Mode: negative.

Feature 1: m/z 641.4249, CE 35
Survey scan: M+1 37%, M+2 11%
641.426 ; intensité 100 (precursor),
311.204 ; intensité 62 (C18H31O2S-),
327.198 ; intensité 52,
267.214 ; intensité 47 (C17H31S-),
463.272 ; intensité 44,
329.214 ; intensité 41,
505.319 ; intensité 40,
595.369 ; intensité 39,
293.211 ; intensité 28 (C18H29O3-),
309.187 ; intensité 24
Result: Tentative composition C36H65O5S2-. Estimated probability 0.71. Eluted at 2.6 min.

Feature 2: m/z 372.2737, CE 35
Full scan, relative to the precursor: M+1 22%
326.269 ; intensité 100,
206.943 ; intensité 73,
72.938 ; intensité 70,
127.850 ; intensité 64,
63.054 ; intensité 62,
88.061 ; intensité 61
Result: Ion formula C20H38NO5-; adduct and structure open. A better scan would help confirm this. Some main peaks are unassigned, so the spectrum may be mixed. Eluted at 2.6 min.

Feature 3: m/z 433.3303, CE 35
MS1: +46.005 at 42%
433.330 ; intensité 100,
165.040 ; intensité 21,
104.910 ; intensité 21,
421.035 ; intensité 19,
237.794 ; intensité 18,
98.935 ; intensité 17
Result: Tentative composition C27H45O4-. A better scan would help confirm this. Eluted at 2.6 min.

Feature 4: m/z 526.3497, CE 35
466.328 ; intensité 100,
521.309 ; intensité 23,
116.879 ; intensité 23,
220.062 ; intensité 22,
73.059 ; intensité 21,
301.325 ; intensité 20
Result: Ion formula C25H53NO8P-; adduct and structure open. A better scan would help confirm this. The spectrum may be mixed. Eluted at 2.6 min.

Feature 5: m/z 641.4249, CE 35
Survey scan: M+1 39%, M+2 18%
311.203 ; intensité 100,
267.214 ; intensité 90 (C17H31S-),
641.425 ; intensité 81 (precursor),
329.213 ; intensité 54,
327.198 ; intensité 49,
505.319 ; intensité 38,
463.272 ; intensité 36,
595.369 ; intensité 33,
313.220 ; intensité 19 (C18H33O2S-),
295.226 ; intensité 17 (C18H31O3-)
Result: Tentative composition C36H65O5S2-. Estimated probability 0.71. Eluted at 2.7 min.

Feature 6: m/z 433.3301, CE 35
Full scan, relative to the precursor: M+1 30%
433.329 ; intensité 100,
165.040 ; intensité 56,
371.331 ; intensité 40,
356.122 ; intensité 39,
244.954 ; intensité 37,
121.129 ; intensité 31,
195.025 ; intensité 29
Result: Tentative composition C27H45O4-. A better scan would help confirm this. Eluted at 2.7 min.

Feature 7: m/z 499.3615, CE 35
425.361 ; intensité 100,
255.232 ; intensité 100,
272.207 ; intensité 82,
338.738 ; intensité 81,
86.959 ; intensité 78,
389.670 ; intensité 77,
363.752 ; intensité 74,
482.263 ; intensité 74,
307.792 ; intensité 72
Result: Ion formula C28H51O7-; adduct and structure open. A better scan would help confirm this. Some main peaks are unassigned, so the spectrum may be mixed. Eluted at 2.7 min.

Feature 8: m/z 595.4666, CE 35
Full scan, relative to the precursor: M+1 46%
595.468 ; intensité 100 (precursor),
467.347 ; intensité 76,
409.342 ; intensité 51 (C24H45N2O3- loss of C10H18O3),
381.347 ; intensité 21 (C23H45N2O2-),
254.915 ; intensité 6,
425.337 ; intensité 6 (C24H45N2O4- loss of C10H18O2),
367.332 ; intensité 6 (C22H43N2O2-),
365.352 ; intensité 5 (C23H45N2O-),
291.696 ; intensité 4,
271.118 ; intensité 4 (C13H19O6-)
Result: Tentative composition C34H63N2O6-. Estimated probability 0.62. Eluted at 2.7 min.

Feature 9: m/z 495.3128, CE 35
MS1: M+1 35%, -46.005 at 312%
495.313 ; intensité 100 (precursor),
229.016 ; intensité 40 (C9H9O5S-),
220.874 ; intensité 1,
306.927 ; intensité 1,
371.036 ; intensité 1,
114.973 ; intensité 1,
277.288 ; intensité 1,
118.992 ; intensité 1,
110.915 ; intensité 1,
98.026 ; intensité 1
Result: Ion formula C28H47O5S-; adduct and structure open. Likely class: Prenol lipids. A better scan would help confirm this. Estimated probability 0.91. Eluted at 2.7 min.

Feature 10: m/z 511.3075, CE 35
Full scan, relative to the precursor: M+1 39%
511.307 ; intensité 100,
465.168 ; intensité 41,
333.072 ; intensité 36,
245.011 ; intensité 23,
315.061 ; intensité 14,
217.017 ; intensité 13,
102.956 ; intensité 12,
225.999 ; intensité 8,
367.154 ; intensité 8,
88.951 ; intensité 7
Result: Tentative composition C28H47O6S-. Another ion of the same compound would help confirm this. Eluted at 2.7 min.

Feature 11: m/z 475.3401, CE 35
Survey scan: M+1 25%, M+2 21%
475.341 ; intensité 100 (precursor),
165.055 ; intensité 40 (C9H9O3-),
209.045 ; intensité 11 (C10H9O5-),
191.791 ; intensité 5,
371.768 ; intensité 5,
102.854 ; intensité 4,
104.917 ; intensité 4,
104.937 ; intensité 4
Result: Ion formula C29H47O5-; adduct and structure open. A better scan would help confirm this. Estimated probability 0.97. Eluted at 2.7 min.

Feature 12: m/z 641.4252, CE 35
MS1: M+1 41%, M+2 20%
267.214 ; intensité 100 (C17H31S-),
311.203 ; intensité 90,
641.424 ; intensité 84 (precursor),
327.199 ; intensité 39 (C18H31O3S-),
329.214 ; intensité 38,
463.271 ; intensité 36,
595.369 ; intensité 35,
313.219 ; intensité 30,
505.318 ; intensité 28,
456.355 ; intensité 24
Result: Tentative composition C36H65O5S2-. Estimated probability 0.71. Eluted at 2.7 min.

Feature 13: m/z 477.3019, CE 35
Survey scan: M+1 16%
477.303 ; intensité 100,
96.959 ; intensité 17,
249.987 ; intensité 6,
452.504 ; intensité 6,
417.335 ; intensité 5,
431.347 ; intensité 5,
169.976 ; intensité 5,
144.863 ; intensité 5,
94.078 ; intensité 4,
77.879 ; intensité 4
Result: Tentative composition C28H45O4S-. Another ion of the same compound would help confirm this. Eluted at 2.7 min.

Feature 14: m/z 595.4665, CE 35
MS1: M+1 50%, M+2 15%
595.466 ; intensité 100 (precursor),
467.346 ; intensité 72 (C26H47N2O5- loss of C8H16O),
409.341 ; intensité 48 (C24H45N2O3- loss of C10H18O3),
381.346 ; intensité 20 (C23H45N2O2-),
367.330 ; intensité 7 (C22H43N2O2-),
254.915 ; intensité 6,
365.350 ; intensité 5 (C23H45N2O-),
186.928 ; intensité 3,
215.049 ; intensité 3,
112.985 ; intensité 3
Result: Tentative composition C34H63N2O6-. Estimated probability 0.62. Eluted at 2.7 min.

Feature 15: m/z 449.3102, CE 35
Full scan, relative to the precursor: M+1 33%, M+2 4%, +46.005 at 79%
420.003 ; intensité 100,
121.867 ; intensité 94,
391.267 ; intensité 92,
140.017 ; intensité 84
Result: Tentative composition C27H45O3S-. Another ion of the same compound would help confirm this. Some main peaks are unassigned, so the spectrum may be mixed. Eluted at 2.7 min.

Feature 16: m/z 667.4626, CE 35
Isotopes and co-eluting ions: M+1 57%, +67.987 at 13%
621.457 ; intensité 100 (C34H61N4O6- loss of CH2O2),
396.321 ; intensité 24 (C22H42N3O3-),
378.311 ; intensité 22 (C22H40N3O2-),
426.332 ; intensité 9,
130.086 ; intensité 8 (C6H12NO2-),
411.259 ; intensité 7 (C20H35N4O5-),
168.113 ; intensité 5 (C8H14N3O-),
198.108 ; intensité 4 (C5H16N3O5-),
315.131 ; intensité 4,
137.858 ; intensité 4
Result: Tentative composition C35H63N4O8-. Estimated probability 0.81. Eluted at 2.7 min.

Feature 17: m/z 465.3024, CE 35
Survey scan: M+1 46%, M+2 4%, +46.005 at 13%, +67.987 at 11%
465.302 ; intensité 100 (precursor),
96.959 ; intensité 26 (HO4S-),
260.872 ; intensité 4,
328.859 ; intensité 2,
393.848 ; intensité 2,
385.109 ; intensité 1,
398.685 ; intensité 1,
255.229 ; intensité 1,
261.206 ; intensité 1 (C14H29O4-),
77.018 ; intensité 1
Result: [M-H]- of C27H46O4S; best candidate, uncertain: cholesterol sulfate, CC(C)CCCC(C)C1CCC2C3CC=C4CC(OS(=O)(=O)O)CCC4(C)C3CCC12C. Likely class: Steroids and steroid derivatives. Estimated probability 0.56. Eluted at 2.8 min.
Ranked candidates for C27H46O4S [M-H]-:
56% cholesterol sulfate, CC(C)CCCC(C)C1CCC2C3CC=C4CC(OS(=O)(=O)O)CCC4(C)C3CCC12C
44% none of these

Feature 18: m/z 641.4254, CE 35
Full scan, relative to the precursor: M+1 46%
311.204 ; intensité 100 (C18H31O2S-),
267.214 ; intensité 95 (C17H31S-),
505.319 ; intensité 82,
463.272 ; intensité 78,
595.369 ; intensité 67,
641.425 ; intensité 64 (precursor),
329.215 ; intensité 50 (C18H33O3S-),
456.355 ; intensité 42,
327.198 ; intensité 28,
295.226 ; intensité 26 (C18H31O3-)
Result: Tentative composition C36H65O5S2-. Estimated probability 0.71. Eluted at 2.8 min.

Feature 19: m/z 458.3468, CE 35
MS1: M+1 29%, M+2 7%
224.164 ; intensité 100 (C13H22NO2-),
100.933 ; intensité 28,
158.974 ; intensité 21,
115.920 ; intensité 12,
329.343 ; intensité 10 (C21H45O2- loss of C4H3NO4),
376.289 ; intensité 9,
177.128 ; intensité 9 (C12H17O-),
323.849 ; intensité 9,
140.969 ; intensité 8,
436.985 ; intensité 8
Result: Tentative composition C25H48NO6-. A better scan would help confirm this. Estimated probability 0.88. Eluted at 2.8 min.

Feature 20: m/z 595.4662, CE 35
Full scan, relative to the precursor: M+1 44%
595.468 ; intensité 100 (precursor),
467.347 ; intensité 73,
409.341 ; intensité 52 (C24H45N2O3- loss of C10H18O3),
381.347 ; intensité 21 (C23H45N2O2-),
297.185 ; intensité 14 (C20H25O2-),
186.928 ; intensité 11,
367.330 ; intensité 11 (C22H43N2O2-),
182.842 ; intensité 8,
463.104 ; intensité 8,
139.077 ; intensité 8 (C8H11O2-)
Result: Tentative composition C34H63N2O6-. Estimated probability 0.62. Eluted at 2.8 min.

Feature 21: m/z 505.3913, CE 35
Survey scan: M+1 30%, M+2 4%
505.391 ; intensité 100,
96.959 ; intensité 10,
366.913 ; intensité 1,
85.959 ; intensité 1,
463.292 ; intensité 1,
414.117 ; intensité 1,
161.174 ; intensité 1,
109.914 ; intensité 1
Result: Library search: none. Candidate ion formulas, none certain: C28H57O5S- (34% of fragment height). Eluted at 2.8 min.

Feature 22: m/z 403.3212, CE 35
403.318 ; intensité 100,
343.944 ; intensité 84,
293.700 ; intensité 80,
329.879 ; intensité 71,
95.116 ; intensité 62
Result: Tentative composition C26H43O3-. Another ion of the same compound would help confirm this. Some main peaks are unassigned, so the spectrum may be mixed. The spectrum may be mixed. Eluted at 2.8 min.

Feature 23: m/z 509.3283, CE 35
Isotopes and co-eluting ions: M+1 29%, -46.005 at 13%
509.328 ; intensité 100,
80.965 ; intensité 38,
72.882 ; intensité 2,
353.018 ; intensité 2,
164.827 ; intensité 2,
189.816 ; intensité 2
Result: Tentative composition C30H46NaO5-. Another ion of the same compound would help confirm this. Eluted at 2.8 min.

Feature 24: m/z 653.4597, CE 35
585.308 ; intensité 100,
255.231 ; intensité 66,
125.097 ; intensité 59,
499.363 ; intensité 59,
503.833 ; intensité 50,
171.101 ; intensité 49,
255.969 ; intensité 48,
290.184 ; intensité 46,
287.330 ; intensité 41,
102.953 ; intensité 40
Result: Ion formula C37H65O9-; adduct and structure open. A better scan would help confirm this. Some main peaks are unassigned, so the spectrum may be mixed. Eluted at 2.8 min.

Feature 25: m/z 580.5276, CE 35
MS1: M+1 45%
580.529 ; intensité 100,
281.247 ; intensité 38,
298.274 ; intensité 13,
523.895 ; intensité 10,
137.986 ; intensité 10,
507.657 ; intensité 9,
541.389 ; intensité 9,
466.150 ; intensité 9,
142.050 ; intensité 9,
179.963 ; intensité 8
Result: Tentative composition C36H70NO4-. A better scan would help confirm this. Eluted at 2.9 min.

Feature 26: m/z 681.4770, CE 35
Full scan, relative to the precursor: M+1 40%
635.472 ; intensité 100 (C35H63N4O6- loss of CH2O2),
396.320 ; intensité 32 (C22H42N3O3-),
378.310 ; intensité 28 (C22H40N3O2-),
426.331 ; intensité 19 (C23H44N3O4-),
130.086 ; intensité 7 (C6H12NO2-),
168.113 ; intensité 6 (C8H14N3O-),
186.123 ; intensité 5 (C8H16N3O2-),
425.275 ; intensité 5 (C21H37N4O5-),
295.237 ; intensité 4 (C17H31N2O2-),
226.216 ; intensité 3
Result: Ion formula C36H65N4O8-; adduct and structure open. A better scan would help confirm this. Estimated probability 0.96. Eluted at 2.9 min.

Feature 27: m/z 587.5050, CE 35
255.232 ; intensité 100 (C16H31O2-),
281.004 ; intensité 8,
325.921 ; intensité 8,
336.287 ; intensité 8,
189.100 ; intensité 8,
358.275 ; intensité 8,
119.880 ; intensité 7
Result: Tentative composition C38H67O4-. A better scan would help confirm this. Estimated probability 0.73. Eluted at 2.9 min.

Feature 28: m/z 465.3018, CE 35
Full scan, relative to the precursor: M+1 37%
465.302 ; intensité 100 (precursor),
96.959 ; intensité 20 (HO4S-),
260.872 ; intensité 4,
333.071 ; intensité 2,
328.860 ; intensité 1,
352.254 ; intensité 1,
357.048 ; intensité 1,
291.893 ; intensité 1,
254.957 ; intensité 1,
300.267 ; intensité 1
Result: Tentatively cholesterol sulfate, CC(C)CCCC(C)C1CCC2C3CC=C4CC(OS(=O)(=O)O)CCC4(C)C3CCC12C or a related isomer (C27H46O4S, [M-H]-). Estimated probability 0.61. Eluted at 2.9 min.
Ranked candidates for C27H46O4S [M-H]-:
28% cholesterol sulfate, CC(C)CCCC(C)C1CCC2C3CC=C4CC(OS(=O)(=O)O)CCC4(C)C3CCC12C
3% CC(CCC(C)(C)C)C1CCC2C3CC=C4CC(OS(=O)(=O)O)CCC4(C)C3CCC12C
69% none of these

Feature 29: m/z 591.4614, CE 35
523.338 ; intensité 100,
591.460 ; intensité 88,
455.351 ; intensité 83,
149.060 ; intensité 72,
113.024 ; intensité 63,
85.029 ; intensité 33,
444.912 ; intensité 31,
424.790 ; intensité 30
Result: Ion formula C36H63O6-; adduct and structure open. A better scan would help confirm this. The spectrum may be mixed. Eluted at 2.9 min.

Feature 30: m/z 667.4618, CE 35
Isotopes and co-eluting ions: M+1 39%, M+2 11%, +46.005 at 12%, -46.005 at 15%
621.457 ; intensité 100 (C34H61N4O6- loss of CH2O2),
392.326 ; intensité 22 (C23H42N3O2-),
410.337 ; intensité 20 (C23H44N3O3-),
116.071 ; intensité 7 (C5H10NO2-),
440.346 ; intensité 7 (C24H46N3O4-),
378.311 ; intensité 6 (C22H40N3O2-),
281.248 ; intensité 5 (C18H33O2-),
286.029 ; intensité 5,
160.109 ; intensité 5 (C6H14N3O2-),
296.213 ; intensité 5 (C19H26N3-)
Result: Tentative composition C35H63N4O8-. A better scan would help confirm this. Estimated probability 0.79. Eluted at 2.9 min.

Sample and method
Species: Homo sapiens
Acquired on: Obitrap ID-X Tribrid
This injection: time: 219 days post-mortem; method: HILIC, negative ESI, metabolomics; material: tibial bone; decomposition stage: Skeletonised; clinical group: deceased body donor
Study: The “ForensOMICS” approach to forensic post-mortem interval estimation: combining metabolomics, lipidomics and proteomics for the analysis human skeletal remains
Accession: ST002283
